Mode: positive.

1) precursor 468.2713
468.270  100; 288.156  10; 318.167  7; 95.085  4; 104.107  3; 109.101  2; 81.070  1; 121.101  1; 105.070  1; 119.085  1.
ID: Ion formula probably C26H39NNaO5+. Another ion of the same compound would help confirm this. Observed at 4.1 min.
Fragment ions: m/z 468.270 C26H39NNaO5+ (precursor) | m/z 318.167 C16H25NNaO4+ | m/z 288.156 C15H23NNaO3+ | m/z 121.101 C9H13+ | m/z 119.085 C9H11+ | m/z 109.101 C8H13+ | m/z 105.070 C8H9+ | m/z 104.107 C5H14NO+ | m/z 95.085 C7H11+ | m/z 81.070 C6H9+

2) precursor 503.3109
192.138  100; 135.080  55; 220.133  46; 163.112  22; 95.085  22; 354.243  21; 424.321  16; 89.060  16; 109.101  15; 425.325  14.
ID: Ion formula probably C28H43N2O6+. Observed at 4.1 min.
Fragment ions: m/z 354.243 C23H32NO2+ | m/z 220.133 C13H18NO2+ | m/z 192.138 C12H18NO+ | m/z 163.112 C11H15O+ | m/z 135.080 C9H11O+ | m/z 109.101 C8H13+ | m/z 95.085 C7H11+

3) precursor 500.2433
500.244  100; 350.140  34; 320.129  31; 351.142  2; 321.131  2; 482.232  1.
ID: Likely formula C26H39NO5S ([M+Na]+, ion C26H39NNaO5S+). Another ion of the same compound would help confirm this. Observed at 4.2 min.
Fragment ions: m/z 500.244 C26H39NNaO5S+ (precursor) | m/z 350.140 C16H25NNaO4S+ | m/z 320.129 C15H23NNaO3S+

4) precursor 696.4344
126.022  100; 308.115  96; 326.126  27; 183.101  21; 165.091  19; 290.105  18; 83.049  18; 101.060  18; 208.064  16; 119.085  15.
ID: Ion formula probably C30H66NO16+. This scan alone may not settle the call. Observed at 4.2 min.

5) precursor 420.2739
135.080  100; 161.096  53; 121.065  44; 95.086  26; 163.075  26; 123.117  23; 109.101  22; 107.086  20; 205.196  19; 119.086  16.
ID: Likely formula C24H34O5 ([M+NH4]+, ion C24H38NO5+). Observed at 4.2 min.
Fragment ions: m/z 205.196 C15H25+ | m/z 163.075 C10H11O2+ | m/z 161.096 C11H13O+ | m/z 135.080 C9H11O+ | m/z 123.117 C9H15+ | m/z 121.065 C8H9O+ | m/z 119.086 C9H11+ | m/z 109.101 C8H13+ | m/z 107.086 C8H11+ | m/z 95.086 C7H11+

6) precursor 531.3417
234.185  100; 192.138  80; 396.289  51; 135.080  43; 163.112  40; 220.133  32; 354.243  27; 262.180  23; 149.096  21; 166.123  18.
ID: Likely formula C30H46N2O6 ([M+H]+, ion C30H47N2O6+). Observed at 4.2 min.
Fragment ions: m/z 396.289 C26H38NO2+ | m/z 354.243 C23H32NO2+ | m/z 262.180 C16H24NO2+ | m/z 234.185 C15H24NO+ | m/z 220.133 C13H18NO2+ | m/z 192.138 C12H18NO+ | m/z 166.123 C10H16NO+ | m/z 163.112 C11H15O+ | m/z 149.096 C10H13O+ | m/z 135.080 C9H11O+

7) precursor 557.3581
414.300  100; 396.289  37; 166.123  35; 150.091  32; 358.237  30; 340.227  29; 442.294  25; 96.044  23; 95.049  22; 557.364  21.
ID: Likely formula C32H48N2O6 ([M+H]+, ion C32H49N2O6+). Observed at 4.2 min.
Fragment ions: m/z 557.364 C32H49N2O6+ (precursor) | m/z 442.294 C27H40NO4+ | m/z 414.300 C26H40NO3+ | m/z 396.289 C26H38NO2+ | m/z 358.237 C22H32NO3+ | m/z 340.227 C22H30NO2+ | m/z 166.123 C10H16NO+ | m/z 150.091 C9H12NO+ | m/z 96.044 C5H6NO+ | m/z 95.049 C6H7O+

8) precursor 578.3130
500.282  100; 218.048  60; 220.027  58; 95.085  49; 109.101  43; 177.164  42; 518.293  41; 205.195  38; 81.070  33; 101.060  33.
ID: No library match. Candidate ion formulas, none certain: C31H48NO7S+ 0.72. If right, neutral C31H47NO7S, [M+H]+. If C31H48NO7S+: peaks explained: 518.293 C29H44NO5S+, 500.282 C29H42NO4S+, 220.027 C7H10NO5S+, 218.048 C8H12NO4S+, 205.195 C15H25+, 177.164 C13H21+, 109.101 C8H13+, 101.060 C5H9O2+, 95.085 C7H11+, 81.070 C6H9+. Neutral losses: C2H4O2 to 518.293. Observed at 4.2 min.

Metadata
Source given for the study: environmental samples
Mass spectrometer: Q Exactive
Preparation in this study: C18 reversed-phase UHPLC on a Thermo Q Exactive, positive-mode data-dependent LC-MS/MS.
Study design: Untargeted LC-MS/MS metabolomics of environmental samples from the Earth Microbiome Project 500 (EMP500) sample set. The runs are samples spread over plates, plus blanks, washes and standard mixes.
Method: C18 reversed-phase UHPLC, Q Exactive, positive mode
Data set: EMP 500 Metabolomics
Accession: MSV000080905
